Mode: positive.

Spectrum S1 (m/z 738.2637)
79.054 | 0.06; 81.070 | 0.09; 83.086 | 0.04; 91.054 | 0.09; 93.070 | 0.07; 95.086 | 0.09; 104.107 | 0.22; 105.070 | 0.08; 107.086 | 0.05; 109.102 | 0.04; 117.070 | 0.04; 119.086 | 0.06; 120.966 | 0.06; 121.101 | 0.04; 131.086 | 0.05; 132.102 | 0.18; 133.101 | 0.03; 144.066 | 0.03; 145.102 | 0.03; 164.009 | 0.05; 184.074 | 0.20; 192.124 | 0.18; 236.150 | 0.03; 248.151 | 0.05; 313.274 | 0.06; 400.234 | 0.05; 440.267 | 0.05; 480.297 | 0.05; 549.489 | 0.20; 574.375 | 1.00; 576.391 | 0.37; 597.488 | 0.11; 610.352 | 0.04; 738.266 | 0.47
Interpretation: Small ions: 132.102 C6H14NO2+, 131.086 C10H11+, 119.086 C9H11+, 105.070 C8H9+, 104.107 C5H14NO+, 95.086 C7H11+, 93.070 C7H9+, 91.054 C7H7+, 81.070 C6H9+, 79.054 C6H7+. Often a marker: 104.107 (choline); isomers are possible. No confident formula. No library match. Observed at 646 s.

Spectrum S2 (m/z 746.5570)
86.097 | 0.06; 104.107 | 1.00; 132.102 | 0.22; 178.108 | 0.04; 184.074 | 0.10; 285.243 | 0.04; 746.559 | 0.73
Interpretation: Likely formula C44H75NO8 ([M+H]+, ion C44H76NO8+). Observed at 649 s.
Peak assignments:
- m/z 746.559 C44H76NO8+ precursor
- m/z 178.108 C7H16NO4+
- m/z 132.102 C6H14NO2+
- m/z 104.107 C5H14NO+
- m/z 86.097 C5H12N+

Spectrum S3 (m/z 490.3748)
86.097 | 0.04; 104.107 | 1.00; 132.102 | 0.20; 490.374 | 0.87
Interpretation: Likely LDGCC 16:0, CCCCCCCCCCCCCCCC(=O)OCC(O)COC(OCC[N+](C)(C)C)C(=O)[O-] or a close isomer (C26H51NO7, [M+H]+). Observed at 652 s.
Structure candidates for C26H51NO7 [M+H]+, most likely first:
- LDGCC 16:0, CCCCCCCCCCCCCCCC(=O)OCC(O)COC(OCC[N+](C)(C)C)C(=O)[O-], p=0.84
- not listed, p=0.16
Peak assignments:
- m/z 490.374 C26H52NO7+ precursor
- m/z 132.102 C6H14NO2+
- m/z 104.107 C5H14NO+

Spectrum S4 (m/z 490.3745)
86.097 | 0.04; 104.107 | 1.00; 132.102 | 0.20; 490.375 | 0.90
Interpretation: Likely LDGCC 16:0, CCCCCCCCCCCCCCCC(=O)OCC(O)COC(OCC[N+](C)(C)C)C(=O)[O-] or a close isomer (C26H51NO7, [M+H]+). Observed at 658 s.
Structure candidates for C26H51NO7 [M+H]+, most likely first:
- LDGCC 16:0, CCCCCCCCCCCCCCCC(=O)OCC(O)COC(OCC[N+](C)(C)C)C(=O)[O-], p=0.84
- not listed, p=0.16
Peak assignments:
- m/z 490.375 C26H52NO7+ precursor
- m/z 132.102 C6H14NO2+
- m/z 104.107 C5H14NO+

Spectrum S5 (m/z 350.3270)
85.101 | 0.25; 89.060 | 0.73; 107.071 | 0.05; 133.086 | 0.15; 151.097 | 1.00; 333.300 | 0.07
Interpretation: [M+NH4]+ of C19H40O4; a weak lead is 2-[2-(2-tridecoxyethoxy)ethoxy]ethanol, CCCCCCCCCCCCCOCCOCCOCCO or something close to it. Observed at 658 s.
Structure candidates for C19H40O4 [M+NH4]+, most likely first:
- 2-[2-(2-tridecoxyethoxy)ethoxy]ethanol, CCCCCCCCCCCCCOCCOCCOCCO, p=0.57
- not listed, p=0.43
Peak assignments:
- m/z 333.300 C19H41O4+ (NH3 lost)
- m/z 151.097 C6H15O4+
- m/z 107.071 C4H11O3+
- m/z 85.101 C6H13+

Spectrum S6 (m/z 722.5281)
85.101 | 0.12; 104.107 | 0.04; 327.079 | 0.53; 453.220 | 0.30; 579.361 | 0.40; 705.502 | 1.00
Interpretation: Best ion formula, uncertain: C45H73NO4P+. Observed at 658 s.
Structure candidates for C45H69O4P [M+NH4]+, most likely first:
- tris(4-nonylphenyl) phosphate, CCCCCCCCCc1ccc(OP(=O)(Oc2ccc(CCCCCCCCC)cc2)Oc2ccc(CCCCCCCCC)cc2)cc1, p=0.20
- tris(2-nonylphenyl) phosphate, CCCCCCCCCc1ccccc1OP(=O)(Oc1ccccc1CCCCCCCCC)Oc1ccccc1CCCCCCCCC, p=0.05
- (3-nonylphenyl) bis(4-nonylphenyl) phosphate, CCCCCCCCCc1ccc(OP(=O)(Oc2ccc(CCCCCCCCC)cc2)Oc2cccc(CCCCCCCCC)c2)cc1, p=0.03
- CC(C)CCCCCCc1ccc(OP(=O)(Oc2ccc(CCCCCCC(C)C)cc2)Oc2ccc(CCCCCCC(C)C)cc2)cc1 (in silico), p=0.03
- not listed, p=0.69
Peak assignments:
- m/z 705.502 C45H70O4P+ (NH3 lost)
- m/z 579.361 C36H52O4P+
- m/z 453.220 C27H34O4P+
- m/z 327.079 C18H16O4P+
- m/z 85.101 C6H13+

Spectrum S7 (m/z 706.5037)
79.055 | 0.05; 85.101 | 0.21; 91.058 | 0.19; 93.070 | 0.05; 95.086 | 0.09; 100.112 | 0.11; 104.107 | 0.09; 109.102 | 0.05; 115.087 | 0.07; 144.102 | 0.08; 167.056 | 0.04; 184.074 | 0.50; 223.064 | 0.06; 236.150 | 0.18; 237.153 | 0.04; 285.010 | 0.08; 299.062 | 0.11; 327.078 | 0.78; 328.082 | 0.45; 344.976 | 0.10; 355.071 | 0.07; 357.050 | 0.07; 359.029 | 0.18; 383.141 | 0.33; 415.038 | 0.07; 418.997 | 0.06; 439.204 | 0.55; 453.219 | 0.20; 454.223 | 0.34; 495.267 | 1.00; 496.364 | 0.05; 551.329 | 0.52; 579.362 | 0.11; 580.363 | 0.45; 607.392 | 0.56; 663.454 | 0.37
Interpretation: Small ions: 144.102 C7H14NO2+, 115.087 C5H11N2O+, 109.102 C8H13+, 104.107 C5H14NO+, 100.112 C6H14N+, 95.086 C7H11+, 85.101 C6H13+. No confident formula. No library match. Observed at 660 s.

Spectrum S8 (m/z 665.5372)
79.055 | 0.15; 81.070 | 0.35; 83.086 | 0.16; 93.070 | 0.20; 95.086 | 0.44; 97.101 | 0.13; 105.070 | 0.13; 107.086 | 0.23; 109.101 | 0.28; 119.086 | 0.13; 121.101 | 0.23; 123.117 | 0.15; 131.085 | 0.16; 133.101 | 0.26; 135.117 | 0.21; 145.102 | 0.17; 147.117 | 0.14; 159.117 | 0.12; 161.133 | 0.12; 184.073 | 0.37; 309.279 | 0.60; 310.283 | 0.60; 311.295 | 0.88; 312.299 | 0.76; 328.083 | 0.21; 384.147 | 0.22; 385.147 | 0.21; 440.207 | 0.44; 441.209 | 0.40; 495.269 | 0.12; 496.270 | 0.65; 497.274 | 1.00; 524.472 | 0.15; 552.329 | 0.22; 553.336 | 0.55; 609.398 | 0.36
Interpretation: Small ions: 161.133 C12H17+, 159.117 C12H15+, 147.117 C11H15+, 145.102 C11H13+, 135.117 C10H15+, 133.101 C10H13+, 131.085 C10H11+, 123.117 C9H15+, 119.086 C9H11+, 109.101 C8H13+, 107.086 C8H11+, 105.070 C8H9+, 97.101 C7H13+, 95.086 C7H11+, 93.070 C7H9+, 83.086 C6H11+, 81.070 C6H9+, 79.055 C6H7+. No confident formula. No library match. Observed at 662 s.

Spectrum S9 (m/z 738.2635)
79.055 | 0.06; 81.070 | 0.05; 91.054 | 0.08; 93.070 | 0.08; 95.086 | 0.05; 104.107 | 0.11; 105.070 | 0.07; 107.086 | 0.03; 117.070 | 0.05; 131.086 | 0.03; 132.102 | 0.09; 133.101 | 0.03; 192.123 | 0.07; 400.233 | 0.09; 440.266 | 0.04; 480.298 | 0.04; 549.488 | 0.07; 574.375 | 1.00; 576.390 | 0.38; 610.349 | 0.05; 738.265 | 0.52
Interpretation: Small ions: 132.102 C6H14NO2+, 105.070 C8H9+, 104.107 C5H14NO+, 95.086 C7H11+, 93.070 C7H9+, 91.054 C7H7+, 81.070 C6H9+, 79.055 C6H7+. No confident formula. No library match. Observed at 663 s.

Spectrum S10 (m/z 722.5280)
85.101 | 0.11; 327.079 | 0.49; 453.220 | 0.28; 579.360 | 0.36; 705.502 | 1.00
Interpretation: Best ion formula, uncertain: C45H73NO4P+. Observed at 664 s.
Structure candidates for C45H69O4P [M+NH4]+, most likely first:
- tris(4-nonylphenyl) phosphate, CCCCCCCCCc1ccc(OP(=O)(Oc2ccc(CCCCCCCCC)cc2)Oc2ccc(CCCCCCCCC)cc2)cc1, p=0.20
- tris(2-nonylphenyl) phosphate, CCCCCCCCCc1ccccc1OP(=O)(Oc1ccccc1CCCCCCCCC)Oc1ccccc1CCCCCCCCC, p=0.05
- (3-nonylphenyl) bis(4-nonylphenyl) phosphate, CCCCCCCCCc1ccc(OP(=O)(Oc2ccc(CCCCCCCCC)cc2)Oc2cccc(CCCCCCCCC)c2)cc1, p=0.03
- CC(C)CCCCCCc1ccc(OP(=O)(Oc2ccc(CCCCCCC(C)C)cc2)Oc2ccc(CCCCCCC(C)C)cc2)cc1 (in silico), p=0.03
- not listed, p=0.69
Peak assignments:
- m/z 705.502 C45H70O4P+ (NH3 lost)
- m/z 579.360 C36H52O4P+
- m/z 453.220 C27H34O4P+
- m/z 327.079 C18H16O4P+
- m/z 85.101 C6H13+

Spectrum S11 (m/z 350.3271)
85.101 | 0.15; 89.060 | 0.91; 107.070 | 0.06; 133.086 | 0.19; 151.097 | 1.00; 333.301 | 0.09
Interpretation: [M+NH4]+ of C19H40O4; a weak lead is 2-[2-(2-tridecoxyethoxy)ethoxy]ethanol, CCCCCCCCCCCCCOCCOCCOCCO or something close to it. Observed at 665 s.
Structure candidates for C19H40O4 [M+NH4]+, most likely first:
- 2-[2-(2-tridecoxyethoxy)ethoxy]ethanol, CCCCCCCCCCCCCOCCOCCOCCO, p=0.56
- 2-[2-[2-(11-methyldodecoxy)ethoxy]ethoxy]ethanol, CC(C)CCCCCCCCCCOCCOCCOCCO, p=0.07
- not listed, p=0.37
Peak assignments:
- m/z 333.301 C19H41O4+ (NH3 lost)
- m/z 151.097 C6H15O4+
- m/z 107.070 C4H11O3+
- m/z 85.101 C6H13+

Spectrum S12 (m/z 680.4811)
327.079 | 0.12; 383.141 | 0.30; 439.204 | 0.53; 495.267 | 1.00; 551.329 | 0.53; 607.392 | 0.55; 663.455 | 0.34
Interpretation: Likely Tris(2,4-di-tert-butylphenyl)phosphate, CC(C)(C)c1ccc(OP(=O)(Oc2ccc(C(C)(C)C)cc2C(C)(C)C)Oc2ccc(C(C)(C)C)cc2C(C)(C)C)c(C(C)(C)C)c1 (C42H63O4P, [M+NH4]+). Observed at 667 s.
Structure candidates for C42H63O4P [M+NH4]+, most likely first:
- Tris(2,4-di-tert-butylphenyl)phosphate, CC(C)(C)c1ccc(OP(=O)(Oc2ccc(C(C)(C)C)cc2C(C)(C)C)Oc2ccc(C(C)(C)C)cc2C(C)(C)C)c(C(C)(C)C)c1, p=0.84
- not listed, p=0.16
Peak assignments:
- m/z 663.455 C42H64O4P+ (NH3 lost)
- m/z 607.392 C38H56O4P+ (C4H11N lost)
- m/z 551.329 C34H48O4P+
- m/z 495.267 C30H40O4P+
- m/z 439.204 C26H32O4P+
- m/z 383.141 C22H24O4P+
- m/z 327.079 C18H16O4P+

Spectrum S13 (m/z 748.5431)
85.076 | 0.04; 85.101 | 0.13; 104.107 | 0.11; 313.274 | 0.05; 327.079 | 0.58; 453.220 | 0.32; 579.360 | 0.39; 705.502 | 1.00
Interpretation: Small ions: 104.107 C5H14NO+, 85.101 C6H13+. No confident formula. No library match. Observed at 669 s.

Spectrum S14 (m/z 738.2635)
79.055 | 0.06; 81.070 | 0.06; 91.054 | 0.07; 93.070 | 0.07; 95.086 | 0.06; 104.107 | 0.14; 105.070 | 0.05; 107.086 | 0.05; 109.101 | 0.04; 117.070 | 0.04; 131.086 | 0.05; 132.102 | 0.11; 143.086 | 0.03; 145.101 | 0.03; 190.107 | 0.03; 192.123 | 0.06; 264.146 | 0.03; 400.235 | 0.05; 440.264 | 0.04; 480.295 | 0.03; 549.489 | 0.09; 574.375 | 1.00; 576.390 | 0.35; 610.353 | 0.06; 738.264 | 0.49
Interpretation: Small ions: 132.102 C6H14NO2+, 105.070 C8H9+, 104.107 C5H14NO+, 95.086 C7H11+, 93.070 C7H9+, 91.054 C7H7+, 81.070 C6H9+, 79.055 C6H7+. No confident formula. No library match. Observed at 670 s.

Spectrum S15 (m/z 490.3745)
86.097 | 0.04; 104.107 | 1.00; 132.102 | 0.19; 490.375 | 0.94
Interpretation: Likely LDGCC 16:0, CCCCCCCCCCCCCCCC(=O)OCC(O)COC(OCC[N+](C)(C)C)C(=O)[O-] or a close isomer (C26H51NO7, [M+H]+). Observed at 671 s.
Structure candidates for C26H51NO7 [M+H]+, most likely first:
- LDGCC 16:0, CCCCCCCCCCCCCCCC(=O)OCC(O)COC(OCC[N+](C)(C)C)C(=O)[O-], p=0.84
- not listed, p=0.16
Peak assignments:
- m/z 490.375 C26H52NO7+ precursor
- m/z 132.102 C6H14NO2+
- m/z 104.107 C5H14NO+
- m/z 86.097 C5H12N+

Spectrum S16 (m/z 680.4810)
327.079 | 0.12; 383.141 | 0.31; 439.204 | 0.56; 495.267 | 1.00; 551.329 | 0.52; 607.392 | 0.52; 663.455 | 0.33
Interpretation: Likely Tris(2,4-di-tert-butylphenyl)phosphate, CC(C)(C)c1ccc(OP(=O)(Oc2ccc(C(C)(C)C)cc2C(C)(C)C)Oc2ccc(C(C)(C)C)cc2C(C)(C)C)c(C(C)(C)C)c1 (C42H63O4P, [M+NH4]+). Observed at 673 s.
Structure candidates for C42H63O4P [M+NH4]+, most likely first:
- Tris(2,4-di-tert-butylphenyl)phosphate, CC(C)(C)c1ccc(OP(=O)(Oc2ccc(C(C)(C)C)cc2C(C)(C)C)Oc2ccc(C(C)(C)C)cc2C(C)(C)C)c(C(C)(C)C)c1, p=0.84
- not listed, p=0.16
Peak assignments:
- m/z 663.455 C42H64O4P+ (NH3 lost)
- m/z 607.392 C38H56O4P+ (C4H11N lost)
- m/z 551.329 C34H48O4P+
- m/z 495.267 C30H40O4P+
- m/z 439.204 C26H32O4P+
- m/z 383.141 C22H24O4P+
- m/z 327.079 C18H16O4P+

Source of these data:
Source given for the study: environmental samples
Mass spectrometer: Q Exactive
Preparation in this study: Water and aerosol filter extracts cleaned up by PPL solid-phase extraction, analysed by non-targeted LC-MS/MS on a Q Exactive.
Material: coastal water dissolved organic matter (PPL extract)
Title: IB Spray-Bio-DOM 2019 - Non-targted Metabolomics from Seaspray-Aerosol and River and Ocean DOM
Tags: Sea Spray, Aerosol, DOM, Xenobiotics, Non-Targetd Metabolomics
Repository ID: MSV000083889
